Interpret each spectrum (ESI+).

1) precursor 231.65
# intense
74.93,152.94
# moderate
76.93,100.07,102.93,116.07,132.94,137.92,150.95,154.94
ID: Reads as inorganic or metal-containing ion. Estimated probability 0.80. Retention time: 14.4 min.

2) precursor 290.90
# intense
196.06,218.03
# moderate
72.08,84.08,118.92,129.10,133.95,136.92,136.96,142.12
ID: Reads as inorganic or metal-containing ion. A better scan would help confirm this. Estimated probability 0.78. Retention time: 14.4 min.

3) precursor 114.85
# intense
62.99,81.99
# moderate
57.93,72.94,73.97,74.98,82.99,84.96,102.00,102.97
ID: Reads as inorganic or metal-containing ion. A better scan would help confirm this. Estimated probability 0.78. Retention time: 14.4 min.

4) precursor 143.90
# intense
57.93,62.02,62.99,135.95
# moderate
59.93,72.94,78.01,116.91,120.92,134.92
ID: Reads as inorganic or metal-containing ion. Estimated probability 0.80. Retention time: 14.4 min.

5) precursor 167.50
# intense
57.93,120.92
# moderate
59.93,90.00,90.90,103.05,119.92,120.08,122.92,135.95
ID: Reads as inorganic or metal-containing ion. Estimated probability 0.80. Retention time: 14.4 min.

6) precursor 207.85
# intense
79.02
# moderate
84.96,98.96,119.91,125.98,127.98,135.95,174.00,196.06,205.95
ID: Reads as inorganic or metal-containing ion. Estimated probability 0.80. Retention time: 14.4 min.

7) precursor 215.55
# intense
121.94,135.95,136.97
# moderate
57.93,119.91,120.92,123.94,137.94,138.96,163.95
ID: Reads as inorganic or metal-containing ion. Estimated probability 0.80. Retention time: 14.4 min.

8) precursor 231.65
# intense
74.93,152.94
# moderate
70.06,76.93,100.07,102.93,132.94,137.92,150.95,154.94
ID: Reads as inorganic or metal-containing ion. Estimated probability 0.80. Retention time: 14.4 min.

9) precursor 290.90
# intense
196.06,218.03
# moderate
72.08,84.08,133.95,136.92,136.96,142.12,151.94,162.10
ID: Reads as inorganic or metal-containing ion. A better scan would help confirm this. Estimated probability 0.78. Retention time: 14.4 min.

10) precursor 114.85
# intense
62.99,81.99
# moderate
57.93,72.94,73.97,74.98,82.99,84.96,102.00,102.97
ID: Reads as inorganic or metal-containing ion. A better scan would help confirm this. Estimated probability 0.78. Retention time: 14.4 min.

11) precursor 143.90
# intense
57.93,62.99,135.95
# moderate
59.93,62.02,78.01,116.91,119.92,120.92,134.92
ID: Reads as inorganic or metal-containing ion. Estimated probability 0.80. Retention time: 14.4 min.

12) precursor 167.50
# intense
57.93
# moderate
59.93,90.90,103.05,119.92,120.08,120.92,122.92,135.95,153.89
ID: Reads as inorganic or metal-containing ion. Estimated probability 0.80. Retention time: 14.4 min.

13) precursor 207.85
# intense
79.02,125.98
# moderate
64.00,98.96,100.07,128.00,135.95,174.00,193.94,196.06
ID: Reads as inorganic or metal-containing ion. Estimated probability 0.80. Retention time: 14.4 min.

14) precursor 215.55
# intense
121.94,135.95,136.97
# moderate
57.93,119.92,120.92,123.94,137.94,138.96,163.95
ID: Reads as inorganic or metal-containing ion. Estimated probability 0.80. Retention time: 14.4 min.

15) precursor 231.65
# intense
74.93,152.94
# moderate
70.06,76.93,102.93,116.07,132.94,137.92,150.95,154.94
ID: Reads as inorganic or metal-containing ion. Estimated probability 0.80. Retention time: 14.4 min.

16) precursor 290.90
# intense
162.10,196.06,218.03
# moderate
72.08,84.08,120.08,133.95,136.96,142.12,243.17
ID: Reads as inorganic or metal-containing ion. A better scan would help confirm this. Estimated probability 0.78. Retention time: 14.4 min.

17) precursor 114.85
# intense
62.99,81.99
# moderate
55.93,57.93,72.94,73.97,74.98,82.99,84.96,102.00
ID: Reads as inorganic or metal-containing ion. A better scan would help confirm this. Estimated probability 0.78. Retention time: 14.4 min.

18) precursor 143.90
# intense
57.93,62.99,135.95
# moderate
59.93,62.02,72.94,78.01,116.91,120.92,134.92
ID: Reads as inorganic or metal-containing ion. Estimated probability 0.80. Retention time: 14.4 min.

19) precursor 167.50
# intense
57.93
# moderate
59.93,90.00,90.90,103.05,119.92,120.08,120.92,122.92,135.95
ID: Reads as inorganic or metal-containing ion. Estimated probability 0.80. Retention time: 14.4 min.

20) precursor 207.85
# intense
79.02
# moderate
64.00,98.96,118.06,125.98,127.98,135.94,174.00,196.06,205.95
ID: Reads as inorganic or metal-containing ion. Estimated probability 0.80. Retention time: 14.4 min.

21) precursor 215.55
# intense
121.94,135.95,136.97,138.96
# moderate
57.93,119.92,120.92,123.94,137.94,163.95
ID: Reads as inorganic or metal-containing ion. Estimated probability 0.80. Retention time: 14.4 min.

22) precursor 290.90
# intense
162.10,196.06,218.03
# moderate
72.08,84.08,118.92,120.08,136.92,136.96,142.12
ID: Reads as inorganic or metal-containing ion. A better scan would help confirm this. Estimated probability 0.78. Retention time: 14.4 min.

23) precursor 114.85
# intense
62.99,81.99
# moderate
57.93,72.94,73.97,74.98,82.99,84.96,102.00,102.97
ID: Reads as inorganic or metal-containing ion. A better scan would help confirm this. Estimated probability 0.78. Retention time: 14.5 min.

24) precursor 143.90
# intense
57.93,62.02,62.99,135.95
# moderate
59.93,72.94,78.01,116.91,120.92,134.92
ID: Reads as inorganic or metal-containing ion. Estimated probability 0.80. Retention time: 14.5 min.

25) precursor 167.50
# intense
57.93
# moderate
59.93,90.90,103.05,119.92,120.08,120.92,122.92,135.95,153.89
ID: Reads as inorganic or metal-containing ion. Estimated probability 0.80. Retention time: 14.5 min.

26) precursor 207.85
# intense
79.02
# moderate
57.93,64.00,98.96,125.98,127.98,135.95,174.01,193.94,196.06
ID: Reads as inorganic or metal-containing ion. Estimated probability 0.80. Retention time: 14.5 min.

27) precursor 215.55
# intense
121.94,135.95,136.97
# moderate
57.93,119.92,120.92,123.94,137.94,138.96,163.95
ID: Reads as inorganic or metal-containing ion. Estimated probability 0.80. Retention time: 14.5 min.

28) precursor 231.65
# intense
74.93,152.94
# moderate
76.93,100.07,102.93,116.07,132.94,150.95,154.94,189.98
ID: Reads as inorganic or metal-containing ion. Estimated probability 0.80. Retention time: 14.5 min.

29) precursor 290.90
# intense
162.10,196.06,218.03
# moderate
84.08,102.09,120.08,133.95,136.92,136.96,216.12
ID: Reads as inorganic or metal-containing ion. A better scan would help confirm this. Estimated probability 0.78. Retention time: 14.5 min.

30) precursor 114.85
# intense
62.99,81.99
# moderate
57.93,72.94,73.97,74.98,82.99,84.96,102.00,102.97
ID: Reads as inorganic or metal-containing ion. A better scan would help confirm this. Estimated probability 0.78. Retention time: 14.5 min.

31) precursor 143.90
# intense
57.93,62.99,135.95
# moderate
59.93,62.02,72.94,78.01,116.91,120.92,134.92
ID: Reads as inorganic or metal-containing ion. Estimated probability 0.80. Retention time: 14.5 min.

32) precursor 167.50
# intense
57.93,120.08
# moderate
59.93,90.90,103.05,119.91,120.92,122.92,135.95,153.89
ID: Reads as inorganic or metal-containing ion. Estimated probability 0.80. Retention time: 14.5 min.

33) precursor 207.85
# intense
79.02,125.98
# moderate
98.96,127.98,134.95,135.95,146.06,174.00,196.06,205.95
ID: Reads as inorganic or metal-containing ion. Estimated probability 0.80. Retention time: 14.5 min.

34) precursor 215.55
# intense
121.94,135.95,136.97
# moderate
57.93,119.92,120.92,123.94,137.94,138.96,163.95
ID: Reads as inorganic or metal-containing ion. Estimated probability 0.80. Retention time: 14.5 min.

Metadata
Sample origin: Brachypodium distachyon
Acquired on: TripleTOF 6600
Preparation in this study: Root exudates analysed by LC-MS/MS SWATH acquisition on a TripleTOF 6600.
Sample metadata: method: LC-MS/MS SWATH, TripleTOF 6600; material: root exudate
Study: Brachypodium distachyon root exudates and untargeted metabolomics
Keywords: Untargeted metabolomics
Repository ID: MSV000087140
